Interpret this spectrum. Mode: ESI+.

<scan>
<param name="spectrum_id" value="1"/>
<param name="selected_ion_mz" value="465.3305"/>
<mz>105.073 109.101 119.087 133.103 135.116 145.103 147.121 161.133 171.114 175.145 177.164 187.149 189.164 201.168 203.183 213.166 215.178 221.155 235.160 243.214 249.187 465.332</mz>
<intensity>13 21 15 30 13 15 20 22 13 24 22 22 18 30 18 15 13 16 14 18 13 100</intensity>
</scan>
Composition C29H46NaO3+; not identified further. This ion alone may not settle the call. Confidence 0.96. Retention time: 6.1 min.
Annotated peaks: m/z 109.101 C8H13+; m/z 119.087 C9H11+; m/z 135.116 C10H15+; m/z 161.133 C12H17+; m/z 177.164 C13H21+; m/z 187.149 C14H19+; m/z 189.164 C14H21+; m/z 213.166 C16H21+; m/z 221.155 C14H21O2+; m/z 249.187 C16H25O2+; m/z 465.332 C29H46NaO3+ precursor

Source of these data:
Source given for the study: animalia
Acquired on: maXis
Preparation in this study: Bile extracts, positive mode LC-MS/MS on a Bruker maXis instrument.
Method: positive mode LC-MS/MS, maXis
Material: feces
Data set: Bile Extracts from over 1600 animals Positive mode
